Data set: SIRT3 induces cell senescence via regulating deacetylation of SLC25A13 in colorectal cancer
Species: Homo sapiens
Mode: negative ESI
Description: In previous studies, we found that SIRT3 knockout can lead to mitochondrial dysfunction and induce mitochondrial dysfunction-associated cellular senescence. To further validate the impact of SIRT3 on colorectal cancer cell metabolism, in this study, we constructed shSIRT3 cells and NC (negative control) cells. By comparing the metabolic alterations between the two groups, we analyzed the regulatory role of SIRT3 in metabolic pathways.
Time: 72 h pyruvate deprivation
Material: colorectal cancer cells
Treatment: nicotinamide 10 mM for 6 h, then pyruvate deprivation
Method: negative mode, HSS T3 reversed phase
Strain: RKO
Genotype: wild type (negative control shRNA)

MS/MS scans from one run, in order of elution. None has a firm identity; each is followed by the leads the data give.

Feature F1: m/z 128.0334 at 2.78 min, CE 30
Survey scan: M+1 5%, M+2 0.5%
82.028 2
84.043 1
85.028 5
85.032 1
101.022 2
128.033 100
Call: Losses from the precursor: HCN to 101.022, HNCO to 85.028, CO2 to 84.043, CH2O2 to 82.028.

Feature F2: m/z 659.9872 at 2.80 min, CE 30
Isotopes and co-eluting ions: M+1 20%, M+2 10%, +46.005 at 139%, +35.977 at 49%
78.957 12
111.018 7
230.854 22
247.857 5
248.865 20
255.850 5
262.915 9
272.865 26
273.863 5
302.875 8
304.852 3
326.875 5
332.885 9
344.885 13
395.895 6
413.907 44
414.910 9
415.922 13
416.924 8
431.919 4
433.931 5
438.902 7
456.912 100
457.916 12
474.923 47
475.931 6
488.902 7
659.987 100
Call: Reads as inorganic or metal-containing ion.

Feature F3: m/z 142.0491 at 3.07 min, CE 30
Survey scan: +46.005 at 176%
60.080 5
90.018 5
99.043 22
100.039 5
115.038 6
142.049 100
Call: Losses from the precursor: HCN to 115.038, C2H2O to 100.039, HNCO to 99.043.

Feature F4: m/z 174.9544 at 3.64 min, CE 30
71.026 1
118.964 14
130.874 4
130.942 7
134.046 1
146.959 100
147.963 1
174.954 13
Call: Likely calcium adduct ion: CaC3H3O6-.

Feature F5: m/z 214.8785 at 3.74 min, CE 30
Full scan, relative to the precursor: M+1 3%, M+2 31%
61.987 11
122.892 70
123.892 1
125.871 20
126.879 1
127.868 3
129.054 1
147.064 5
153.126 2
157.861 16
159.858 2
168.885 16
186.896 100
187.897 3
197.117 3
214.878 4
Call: Reads as inorganic or metal-containing ion.

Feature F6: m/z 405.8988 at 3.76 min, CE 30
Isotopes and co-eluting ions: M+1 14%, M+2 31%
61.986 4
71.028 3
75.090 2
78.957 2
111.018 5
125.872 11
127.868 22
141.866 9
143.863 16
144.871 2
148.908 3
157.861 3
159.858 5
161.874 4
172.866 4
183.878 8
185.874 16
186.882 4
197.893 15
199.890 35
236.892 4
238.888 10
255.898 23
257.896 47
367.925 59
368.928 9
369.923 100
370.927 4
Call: Reads as inorganic or metal-containing ion.

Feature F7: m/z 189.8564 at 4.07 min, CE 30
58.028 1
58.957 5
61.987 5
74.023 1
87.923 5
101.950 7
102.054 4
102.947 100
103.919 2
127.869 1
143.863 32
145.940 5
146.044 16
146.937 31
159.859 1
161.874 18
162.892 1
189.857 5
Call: Reads as inorganic or metal-containing ion.

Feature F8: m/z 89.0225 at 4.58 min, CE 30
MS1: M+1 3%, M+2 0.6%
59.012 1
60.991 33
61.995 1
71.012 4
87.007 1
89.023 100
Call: Losses from the precursor: H2O to 71.012, C2H4 to 60.991.

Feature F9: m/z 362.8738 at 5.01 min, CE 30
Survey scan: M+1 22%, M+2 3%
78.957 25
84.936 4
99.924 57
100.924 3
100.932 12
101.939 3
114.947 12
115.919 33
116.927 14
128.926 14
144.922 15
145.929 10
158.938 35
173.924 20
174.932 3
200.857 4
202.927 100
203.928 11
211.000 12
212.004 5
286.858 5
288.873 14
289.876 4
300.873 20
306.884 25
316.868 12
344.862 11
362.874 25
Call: Reads as inorganic or metal-containing ion.

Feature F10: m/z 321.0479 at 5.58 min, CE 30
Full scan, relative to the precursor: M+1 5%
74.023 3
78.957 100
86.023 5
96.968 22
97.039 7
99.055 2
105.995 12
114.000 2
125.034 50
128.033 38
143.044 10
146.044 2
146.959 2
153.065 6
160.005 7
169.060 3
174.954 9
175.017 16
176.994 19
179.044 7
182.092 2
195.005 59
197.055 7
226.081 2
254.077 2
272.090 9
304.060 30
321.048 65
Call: Ion formula C10H14N2O8P-; adduct and structure open.

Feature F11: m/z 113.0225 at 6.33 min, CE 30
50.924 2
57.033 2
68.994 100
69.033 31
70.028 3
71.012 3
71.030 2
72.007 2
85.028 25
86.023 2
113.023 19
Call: Losses from the precursor: CO2 to 69.033. The spectrum may be mixed.

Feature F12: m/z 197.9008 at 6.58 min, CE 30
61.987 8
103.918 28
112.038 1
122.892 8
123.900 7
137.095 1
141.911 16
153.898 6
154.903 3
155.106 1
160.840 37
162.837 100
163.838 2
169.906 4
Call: Reads as inorganic or metal-containing ion. The spectrum may be mixed.

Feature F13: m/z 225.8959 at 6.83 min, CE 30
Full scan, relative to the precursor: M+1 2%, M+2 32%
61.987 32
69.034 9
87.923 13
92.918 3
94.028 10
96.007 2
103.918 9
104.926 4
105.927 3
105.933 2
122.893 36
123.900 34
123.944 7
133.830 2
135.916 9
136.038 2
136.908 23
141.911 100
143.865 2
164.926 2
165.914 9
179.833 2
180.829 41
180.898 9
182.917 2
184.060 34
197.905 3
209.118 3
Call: Reads as inorganic or metal-containing ion.

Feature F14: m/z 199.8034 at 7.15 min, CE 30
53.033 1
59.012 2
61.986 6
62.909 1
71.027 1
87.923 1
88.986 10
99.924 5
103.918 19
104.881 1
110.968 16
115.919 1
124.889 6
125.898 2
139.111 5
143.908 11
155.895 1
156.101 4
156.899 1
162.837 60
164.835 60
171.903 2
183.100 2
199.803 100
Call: Reads as inorganic or metal-containing ion. A better scan would help confirm this.

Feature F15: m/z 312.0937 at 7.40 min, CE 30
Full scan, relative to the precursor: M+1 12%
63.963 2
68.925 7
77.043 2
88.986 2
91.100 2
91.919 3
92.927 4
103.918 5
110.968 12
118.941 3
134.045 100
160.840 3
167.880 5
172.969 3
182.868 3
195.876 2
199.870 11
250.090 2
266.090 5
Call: No confident match or formula.

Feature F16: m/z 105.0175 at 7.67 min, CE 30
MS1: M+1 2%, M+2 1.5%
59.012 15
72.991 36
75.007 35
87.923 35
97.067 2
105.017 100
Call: Losses from the precursor: CH2O to 75.007, CH4O to 72.991, CH2O2 to 59.012.

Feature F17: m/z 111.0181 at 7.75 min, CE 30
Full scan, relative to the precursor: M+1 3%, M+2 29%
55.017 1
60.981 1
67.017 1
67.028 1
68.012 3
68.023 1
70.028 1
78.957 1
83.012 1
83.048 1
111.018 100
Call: Losses from the precursor: HNCO to 68.012, CO2 to 67.028.

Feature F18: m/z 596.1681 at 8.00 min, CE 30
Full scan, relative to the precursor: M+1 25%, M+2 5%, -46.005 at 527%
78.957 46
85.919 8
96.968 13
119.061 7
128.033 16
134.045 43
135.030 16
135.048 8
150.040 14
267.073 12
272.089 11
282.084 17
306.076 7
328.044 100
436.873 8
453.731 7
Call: No confident match or formula.

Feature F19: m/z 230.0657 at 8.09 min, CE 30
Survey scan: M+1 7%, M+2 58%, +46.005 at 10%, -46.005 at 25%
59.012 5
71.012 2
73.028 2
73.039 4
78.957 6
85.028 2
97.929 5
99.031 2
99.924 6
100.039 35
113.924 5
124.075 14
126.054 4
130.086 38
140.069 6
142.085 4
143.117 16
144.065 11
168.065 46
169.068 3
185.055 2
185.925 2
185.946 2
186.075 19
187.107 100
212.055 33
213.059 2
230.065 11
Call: Ion formula probably C9H12NO6-.
